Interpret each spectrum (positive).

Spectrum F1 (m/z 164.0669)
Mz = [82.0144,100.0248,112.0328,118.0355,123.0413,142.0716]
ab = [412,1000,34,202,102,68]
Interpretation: Reads as magnesium adduct ion (MgC6H10N3O+). Estimated probability 0.56. RT 13.5 min. CE 35.

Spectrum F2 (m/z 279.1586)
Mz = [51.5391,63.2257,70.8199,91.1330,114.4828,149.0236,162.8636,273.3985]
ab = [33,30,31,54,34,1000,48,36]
ann = ["","","","","","C8H5O3+ (loss of C8H18O)","",""]
Interpretation: Composition C16H23O4+; not identified further. Class: Benzene and substituted derivatives. A better scan would help confirm this. Estimated probability 0.90. RT 13.6 min. CE 35.
Structure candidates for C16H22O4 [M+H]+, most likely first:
0.24 Diisobutyl phthalate, CC(C)COC(=O)c1ccccc1C(=O)OCC(C)C
0.06 Dibutyl phthalate, CCCCOC(=O)c1ccccc1C(=O)OCCCC
0.05 Octyl hydrogen phthalate, CCCCCCCCOC(=O)c1ccccc1C(=O)O
0.65 not listed

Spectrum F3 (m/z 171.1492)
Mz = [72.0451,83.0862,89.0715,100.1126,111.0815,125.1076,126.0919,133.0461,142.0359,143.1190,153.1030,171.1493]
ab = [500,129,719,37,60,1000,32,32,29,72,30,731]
ann = ["C3H6NO+ (loss of C6H13N)","C6H11+ (loss of C3H8N2O)","C3H9N2O+ (loss of C6H10)","","C7H11O+ (loss of C2H8N2)","C7H13N2+ (loss of C2H6O)","","","","C7H15N2O+ (loss of C2H4)","","C9H19N2O+ precursor"]
Interpretation: Ion C9H19N2O+, likely [M+H]+ of C9H18N2O; structure open. Estimated probability 0.85. RT 13.7 min. CE 35.

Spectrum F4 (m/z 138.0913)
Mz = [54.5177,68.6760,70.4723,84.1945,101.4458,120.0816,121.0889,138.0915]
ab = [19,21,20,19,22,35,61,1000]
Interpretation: Ion C8H12NO+, likely [M+H]+ of C8H11NO; structure open. RT 13.7 min. CE 35.

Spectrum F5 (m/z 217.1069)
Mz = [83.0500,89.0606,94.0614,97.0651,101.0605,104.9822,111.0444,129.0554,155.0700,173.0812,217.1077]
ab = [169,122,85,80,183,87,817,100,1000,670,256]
ann = ["C5H7O+ (loss of C5H10O4)","C4H9O2+ (loss of C6H8O3)","","C6H9O+ (loss of C4H8O4)","C5H9O2+ (loss of C5H8O3)","C2HO5+ (loss of C8H16)","C6H7O2+ (loss of C4H10O3)","C6H9O3+ (loss of C4H8O2)","C8H11O3+ (loss of C2H6O2)","C8H13O4+ (loss of C2H4O)","C10H17O5+ precursor"]
Interpretation: Tentatively Lactone G (AA-DEG), O=C1CCCCC(=O)OCCOCCO1 or a related isomer (C10H16O5, [M+H]+). Estimated probability 0.61. RT 13.7 min. CE 35.
Structure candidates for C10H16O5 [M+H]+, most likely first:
0.30 Lactone G (AA-DEG), O=C1CCCCC(=O)OCCOCCO1
0.70 not listed

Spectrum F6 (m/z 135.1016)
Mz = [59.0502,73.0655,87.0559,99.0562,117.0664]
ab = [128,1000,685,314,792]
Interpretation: Tentatively 2-(2-Ethoxyethoxy)ethanol, CCOCCOCCO or a related isomer (C6H14O3, [M+H]+). Some main peaks are unassigned, so the spectrum may be mixed. RT 13.7 min. CE 35.

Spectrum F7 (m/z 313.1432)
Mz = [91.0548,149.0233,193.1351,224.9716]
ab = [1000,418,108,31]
ann = ["C7H7+","C8H5O3+ (loss of C11H16O)","",""]
Interpretation: [M+H]+ of C19H20O4; probably Benzyl butyl phthalate, CCCCOC(=O)c1ccccc1C(=O)OCc1ccccc1 or a near isomer. Class: Benzene and substituted derivatives. Estimated probability 0.86. RT 13.8 min. CE 35.
Structure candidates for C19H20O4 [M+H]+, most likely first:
0.86 Benzyl butyl phthalate, CCCCOC(=O)c1ccccc1C(=O)OCc1ccccc1
0.14 not listed

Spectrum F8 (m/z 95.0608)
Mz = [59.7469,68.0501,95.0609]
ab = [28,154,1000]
ann = ["","C4H6N+ (loss of HCN)","C5H7N2+ precursor"]
Interpretation: Ion C5H7N2+, likely [M+H]+ of C5H6N2; structure open. A better scan would help confirm this. Estimated probability 0.73. RT 13.8 min. CE 35.
Structure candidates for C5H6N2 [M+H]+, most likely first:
0.26 1-Vinylimidazole, C=Cn1ccnc1
0.06 3-Pyridinamine, Nc1cccnc1
0.68 not listed

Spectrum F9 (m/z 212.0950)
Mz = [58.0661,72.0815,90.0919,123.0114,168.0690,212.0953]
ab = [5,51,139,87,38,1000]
ann = ["","C4H10N+ (loss of C3H8O4S)","C4H12NO+ (loss of C3H6O3S)","C3H7O3S+ (loss of C4H11NO)","C5H14NO3S+ (loss of C2H4O)","C7H18NO4S+ precursor"]
Interpretation: Composition C7H18NO4S+; not identified further. Class: Organic sulfonic acids and derivatives. Estimated probability 1.00. RT 13.9 min. CE 35.
Structure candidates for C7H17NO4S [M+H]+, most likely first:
0.30 C[N+](C)(CCO)CCCS(=O)(=O)[O-]
0.70 not listed

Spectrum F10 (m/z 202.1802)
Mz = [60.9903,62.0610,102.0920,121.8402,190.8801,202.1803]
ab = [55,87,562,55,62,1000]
ann = ["","C2H8NO+ (loss of C9H16O)","C5H12NO+ (loss of C6H12O)","","","C11H24NO2+ precursor"]
Interpretation: [M+H]+ of C11H23NO2; best candidate, uncertain: 4-Hydroxy-1-(2-hydroxyethyl)-2,2,6,6-tetramethylpiperidine, CC1(C)CC(O)CC(C)(C)N1CCO. Estimated probability 0.59. RT 13.9 min. CE 35.
Structure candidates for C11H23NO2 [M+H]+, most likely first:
0.59 4-Hydroxy-1-(2-hydroxyethyl)-2,2,6,6-tetramethylpiperidine, CC1(C)CC(O)CC(C)(C)N1CCO
0.04 1-(methoxymethyl)-2,2,6,6-tetramethylpiperidin-4-ol, COCN1C(C)(C)CC(O)CC1(C)C
0.37 not listed

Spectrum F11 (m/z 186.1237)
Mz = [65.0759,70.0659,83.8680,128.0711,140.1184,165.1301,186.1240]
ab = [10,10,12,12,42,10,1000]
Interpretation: Precursor loses CH2O2 to 140.1184. Fragments with one fitting formula: 70.0659 C4H8N+. Commonly read as 70.0659 (proline immonium), though other structures fit. Candidate ion formulas, none certain: C8H16N3O2+ (score 0.38, explains 57%). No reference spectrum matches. RT 13.9 min. CE 35.

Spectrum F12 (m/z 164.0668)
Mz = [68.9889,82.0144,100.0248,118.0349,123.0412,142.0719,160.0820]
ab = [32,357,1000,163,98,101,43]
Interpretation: Reads as magnesium adduct ion (MgC6H10N3O+). Estimated probability 0.56. RT 14.0 min. CE 35.

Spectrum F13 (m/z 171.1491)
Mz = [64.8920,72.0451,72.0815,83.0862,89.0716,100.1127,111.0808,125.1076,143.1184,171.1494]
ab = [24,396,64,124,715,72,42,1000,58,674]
ann = ["","C3H6NO+ (loss of C6H13N)","C4H10N+ (loss of C5H9NO)","C6H11+ (loss of C3H8N2O)","C3H9N2O+ (loss of C6H10)","C6H14N+ (loss of C3H5NO)","C7H11O+ (loss of C2H8N2)","C7H13N2+ (loss of C2H6O)","C7H15N2O+ (loss of C2H4)","C9H19N2O+ precursor"]
Interpretation: Ion C9H19N2O+, likely [M+H]+ of C9H18N2O; structure open. Estimated probability 0.84. RT 14.0 min. CE 35.

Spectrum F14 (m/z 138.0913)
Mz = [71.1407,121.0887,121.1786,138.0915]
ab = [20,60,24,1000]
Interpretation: Composition C8H12NO+; not identified further. A better scan would help confirm this. Estimated probability 0.98. RT 14.1 min. CE 35.
Structure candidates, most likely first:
0.08 2,4,6-Trimethylpyridine 1-oxide, Cc1cc(C)[n+]([O-])c(C)c1 as [M+H]+
0.05 1-hydroxy-2,4,5-trimethylpyridin-1-ium, Cc1cc(C)[n+](O)cc1C as [M]+
0.04 1-hydroxy-3,4,5-trimethylpyridin-1-ium, Cc1c[n+](O)cc(C)c1C as [M]+
0.83 not listed

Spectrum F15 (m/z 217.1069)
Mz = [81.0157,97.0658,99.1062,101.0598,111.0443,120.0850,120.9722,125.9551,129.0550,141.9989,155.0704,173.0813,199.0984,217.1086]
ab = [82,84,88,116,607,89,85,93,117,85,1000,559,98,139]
ann = ["","C6H9O+ (loss of C4H8O4)","","C5H9O2+ (loss of C5H8O3)","C6H7O2+ (loss of C4H10O3)","","","","C6H9O3+ (loss of C4H8O2)","","C8H11O3+ (loss of C2H6O2)","C8H13O4+ (loss of C2H4O)","C10H15O4+ (loss of H2O)","C10H17O5+ precursor"]
Interpretation: Tentatively Lactone G (AA-DEG), O=C1CCCCC(=O)OCCOCCO1 or a related isomer (C10H16O5, [M+H]+). Estimated probability 0.62. RT 14.1 min. CE 35.
Structure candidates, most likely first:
0.31 Lactone G (AA-DEG), O=C1CCCCC(=O)OCCOCCO1 as [M+H]+
0.07 bis(2-hydroxyethyl) hexanedioate, O=C(CCCCC(=O)OCCO)OCCO as [M+H-H2O]+
0.06 6-[2-(2-hydroxyethoxy)ethoxy]-6-oxohexanoic acid, O=C(O)CCCCC(=O)OCCOCCO as [M+H-H2O]+
0.56 not listed

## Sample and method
Organism: Mus musculus
Mass spectrometer: Thermo Q Exactive Orbitrap
Material: primary NK cells from spleen
Treatment: IL-2 and IL-15 stimulation
Data set: Primary human and mouse NK cell metabolomics
Accession: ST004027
